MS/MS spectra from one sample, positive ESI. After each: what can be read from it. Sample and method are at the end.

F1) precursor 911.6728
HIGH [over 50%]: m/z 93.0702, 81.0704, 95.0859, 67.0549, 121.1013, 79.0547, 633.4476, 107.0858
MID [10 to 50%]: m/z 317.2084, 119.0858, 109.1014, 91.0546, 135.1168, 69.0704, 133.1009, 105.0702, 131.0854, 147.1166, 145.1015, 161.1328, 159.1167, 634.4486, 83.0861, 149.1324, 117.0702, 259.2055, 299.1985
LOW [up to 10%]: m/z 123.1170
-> Small ions: 161.1328 C12H17+, 159.1167 C12H15+, 149.1324 C11H17+, 131.0854 C10H11+, 123.1170 C9H15+, 119.0858 C9H11+, 117.0702 C9H9+, 109.1014 C8H13+, 107.0858 C8H11+, 105.0702 C8H9+, 95.0859 C7H11+, 93.0702 C7H9+, 91.0546 C7H7+, 83.0861 C6H11+, 81.0704 C6H9+, 79.0547 C6H7+, 69.0704 C5H9+, 67.0549 C5H7+. Elutes at 651 s.

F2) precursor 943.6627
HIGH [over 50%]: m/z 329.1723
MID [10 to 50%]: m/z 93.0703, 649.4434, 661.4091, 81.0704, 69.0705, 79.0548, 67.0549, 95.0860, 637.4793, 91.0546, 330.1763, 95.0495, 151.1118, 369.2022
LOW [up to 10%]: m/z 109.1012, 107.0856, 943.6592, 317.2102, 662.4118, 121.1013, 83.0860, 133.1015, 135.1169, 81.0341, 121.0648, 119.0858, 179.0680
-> Small ions: 151.1118 C10H15O+, 121.0648 C8H9O+, 119.0858 C9H11+, 109.1012 C8H13+, 107.0856 C8H11+, 95.0860 C7H11+, 95.0495 C6H7O+, 93.0703 C7H9+, 91.0546 C7H7+, 83.0860 C6H11+, 81.0704 C6H9+, 81.0341 C5H5O+, 79.0548 C6H7+, 69.0705 C5H9+, 67.0549 C5H7+. Elutes at 651 s.

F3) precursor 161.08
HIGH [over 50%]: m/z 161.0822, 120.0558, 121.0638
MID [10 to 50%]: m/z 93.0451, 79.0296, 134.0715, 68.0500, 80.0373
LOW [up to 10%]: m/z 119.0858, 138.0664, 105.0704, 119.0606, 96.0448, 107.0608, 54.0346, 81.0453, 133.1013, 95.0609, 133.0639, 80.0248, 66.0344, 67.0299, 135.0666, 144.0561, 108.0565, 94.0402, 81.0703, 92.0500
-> Small ions: 107.0608 C6H7N2+, 96.0448 C5H6NO+, 93.0451 C5H5N2+, 79.0296 C4H3N2+, 68.0500 C4H6N+, 54.0346 C3H4N+. Elutes at 652 s.

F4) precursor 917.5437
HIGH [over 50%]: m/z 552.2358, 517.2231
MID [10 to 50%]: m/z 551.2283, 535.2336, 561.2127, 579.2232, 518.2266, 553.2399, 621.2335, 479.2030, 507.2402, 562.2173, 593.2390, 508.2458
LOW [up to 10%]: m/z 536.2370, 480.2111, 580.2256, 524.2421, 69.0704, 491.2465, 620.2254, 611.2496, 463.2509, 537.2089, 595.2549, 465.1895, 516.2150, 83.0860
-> Small ions: 83.0860 C6H11+, 69.0704 C5H9+. Elutes at 652 s.

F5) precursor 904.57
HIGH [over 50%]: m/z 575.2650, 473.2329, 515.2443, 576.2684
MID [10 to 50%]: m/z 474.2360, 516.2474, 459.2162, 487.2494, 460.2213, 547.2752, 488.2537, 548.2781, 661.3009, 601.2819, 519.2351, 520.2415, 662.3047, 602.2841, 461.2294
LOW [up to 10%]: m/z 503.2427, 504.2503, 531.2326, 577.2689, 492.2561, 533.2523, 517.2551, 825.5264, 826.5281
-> Likely formula C55H74N4O7 ([M+H]+, ion C55H75N4O7+). Likely class: Tetrapyrroles and derivatives. What was isolated is the M+1 isotope of that ion. Elutes at 652 s.

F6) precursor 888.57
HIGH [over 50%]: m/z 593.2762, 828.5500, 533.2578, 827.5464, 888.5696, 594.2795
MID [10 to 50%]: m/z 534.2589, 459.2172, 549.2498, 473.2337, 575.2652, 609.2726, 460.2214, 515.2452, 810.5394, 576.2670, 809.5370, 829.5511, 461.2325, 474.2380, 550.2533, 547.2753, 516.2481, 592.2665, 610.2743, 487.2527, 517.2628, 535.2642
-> Likely formula C55H74N4O6 ([M+H]+, ion C55H75N4O6+). What was isolated is the M+1 isotope of that ion. Elutes at 654 s.

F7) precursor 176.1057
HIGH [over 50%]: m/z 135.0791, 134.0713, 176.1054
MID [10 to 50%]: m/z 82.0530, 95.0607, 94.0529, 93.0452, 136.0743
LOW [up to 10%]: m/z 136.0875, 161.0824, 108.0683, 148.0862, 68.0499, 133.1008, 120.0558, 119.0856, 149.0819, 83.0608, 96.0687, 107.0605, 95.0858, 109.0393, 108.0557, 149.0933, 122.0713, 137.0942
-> Small ions: 161.0824 C8H9N4+, 134.0713 C7H8N3+, 120.0558 C6H6N3+, 119.0856 C9H11+, 68.0499 C4H6N+. Elutes at 654 s.

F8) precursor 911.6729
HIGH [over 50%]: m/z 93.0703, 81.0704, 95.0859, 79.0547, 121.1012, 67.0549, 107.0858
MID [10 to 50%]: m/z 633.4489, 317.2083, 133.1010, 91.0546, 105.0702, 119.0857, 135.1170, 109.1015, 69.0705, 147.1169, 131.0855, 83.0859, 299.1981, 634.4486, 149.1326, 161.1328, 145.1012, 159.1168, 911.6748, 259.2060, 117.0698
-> Small ions: 161.1328 C12H17+, 159.1168 C12H15+, 149.1326 C11H17+, 131.0855 C10H11+, 119.0857 C9H11+, 117.0698 C9H9+, 109.1015 C8H13+, 107.0858 C8H11+, 105.0702 C8H9+, 95.0859 C7H11+, 93.0703 C7H9+, 91.0546 C7H7+, 83.0859 C6H11+, 81.0704 C6H9+, 79.0547 C6H7+, 69.0705 C5H9+, 67.0549 C5H7+. Elutes at 654 s.

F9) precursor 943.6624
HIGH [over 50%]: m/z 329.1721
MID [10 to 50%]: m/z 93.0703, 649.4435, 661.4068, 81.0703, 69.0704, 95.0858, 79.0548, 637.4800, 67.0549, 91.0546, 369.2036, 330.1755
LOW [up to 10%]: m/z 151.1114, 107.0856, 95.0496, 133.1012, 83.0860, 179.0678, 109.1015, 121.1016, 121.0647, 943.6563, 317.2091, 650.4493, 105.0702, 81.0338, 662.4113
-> Small ions: 109.1015 C8H13+, 107.0856 C8H11+, 105.0702 C8H9+, 95.0858 C7H11+, 95.0496 C6H7O+, 93.0703 C7H9+, 91.0546 C7H7+, 83.0860 C6H11+, 81.0703 C6H9+, 81.0338 C5H5O+, 79.0548 C6H7+, 69.0704 C5H9+, 67.0549 C5H7+. Elutes at 655 s.

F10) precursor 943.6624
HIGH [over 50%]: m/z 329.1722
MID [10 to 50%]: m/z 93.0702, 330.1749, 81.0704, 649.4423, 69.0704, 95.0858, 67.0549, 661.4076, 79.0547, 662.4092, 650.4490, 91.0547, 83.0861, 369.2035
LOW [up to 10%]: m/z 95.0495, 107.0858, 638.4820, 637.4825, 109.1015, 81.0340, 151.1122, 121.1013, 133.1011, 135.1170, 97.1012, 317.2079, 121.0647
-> Small ions: 151.1122 C10H15O+, 109.1015 C8H13+, 107.0858 C8H11+, 97.1012 C7H13+, 95.0858 C7H11+, 95.0495 C6H7O+, 93.0702 C7H9+, 91.0547 C7H7+, 83.0861 C6H11+, 81.0704 C6H9+, 81.0340 C5H5O+, 79.0547 C6H7+, 69.0704 C5H9+, 67.0549 C5H7+. Elutes at 655 s.

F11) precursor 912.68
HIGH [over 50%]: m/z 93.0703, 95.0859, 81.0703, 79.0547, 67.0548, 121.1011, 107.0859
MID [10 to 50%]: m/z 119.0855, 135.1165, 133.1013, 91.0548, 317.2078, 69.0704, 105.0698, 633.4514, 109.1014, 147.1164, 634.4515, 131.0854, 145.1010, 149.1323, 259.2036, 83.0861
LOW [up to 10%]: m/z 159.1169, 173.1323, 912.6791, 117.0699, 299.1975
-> Small ions: 173.1323 C13H17+, 159.1169 C12H15+, 149.1323 C11H17+, 131.0854 C10H11+, 119.0855 C9H11+, 117.0699 C9H9+, 109.1014 C8H13+, 107.0859 C8H11+, 105.0698 C8H9+, 95.0859 C7H11+, 93.0703 C7H9+, 91.0548 C7H7+, 83.0861 C6H11+, 81.0703 C6H9+, 79.0547 C6H7+, 69.0704 C5H9+, 67.0548 C5H7+. Elutes at 655 s.

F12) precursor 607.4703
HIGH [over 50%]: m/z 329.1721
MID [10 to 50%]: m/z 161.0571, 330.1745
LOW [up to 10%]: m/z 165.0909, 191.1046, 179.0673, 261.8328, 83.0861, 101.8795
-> Ion formula probably C35H66NaO6+. Elutes at 655 s.

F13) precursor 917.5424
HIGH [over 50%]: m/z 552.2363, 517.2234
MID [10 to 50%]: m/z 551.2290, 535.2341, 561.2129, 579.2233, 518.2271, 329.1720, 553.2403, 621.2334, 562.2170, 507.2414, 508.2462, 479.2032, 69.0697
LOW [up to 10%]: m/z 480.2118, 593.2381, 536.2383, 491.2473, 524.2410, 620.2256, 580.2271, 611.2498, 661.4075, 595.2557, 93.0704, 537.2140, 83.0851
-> Small ions: 93.0704 C7H9+, 83.0851 C6H11+, 69.0697 C5H9+. Elutes at 655 s.

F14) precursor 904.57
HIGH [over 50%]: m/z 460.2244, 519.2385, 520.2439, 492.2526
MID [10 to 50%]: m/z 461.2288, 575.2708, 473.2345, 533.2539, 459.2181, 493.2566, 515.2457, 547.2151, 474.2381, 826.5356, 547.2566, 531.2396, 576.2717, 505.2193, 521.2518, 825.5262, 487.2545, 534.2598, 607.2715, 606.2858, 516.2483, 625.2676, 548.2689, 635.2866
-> Likely formula C55H74N4O7 ([M+H]+, ion C55H75N4O7+). What was isolated is the M+1 isotope of that ion. Elutes at 656 s.

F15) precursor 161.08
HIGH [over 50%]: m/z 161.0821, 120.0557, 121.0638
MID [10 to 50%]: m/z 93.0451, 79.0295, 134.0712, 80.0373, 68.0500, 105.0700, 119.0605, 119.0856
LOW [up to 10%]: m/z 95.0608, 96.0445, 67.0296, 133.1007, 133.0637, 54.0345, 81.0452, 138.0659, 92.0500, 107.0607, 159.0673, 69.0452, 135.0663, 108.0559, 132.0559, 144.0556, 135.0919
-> Small ions: 96.0445 C5H6NO+, 95.0608 C5H7N2+, 93.0451 C5H5N2+, 79.0295 C4H3N2+, 68.0500 C4H6N+, 67.0296 C3H3N2+. Elutes at 656 s.

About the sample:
Sample origin: Euphorbiaceae
Instrument: Q-Exactive Plus
Preparation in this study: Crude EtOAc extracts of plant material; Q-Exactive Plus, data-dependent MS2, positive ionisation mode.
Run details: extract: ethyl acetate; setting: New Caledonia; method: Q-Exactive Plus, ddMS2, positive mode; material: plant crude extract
Title: New Caledonian Euphorbiaceae part1
Tags: euphorbiaceae, new-caledonia
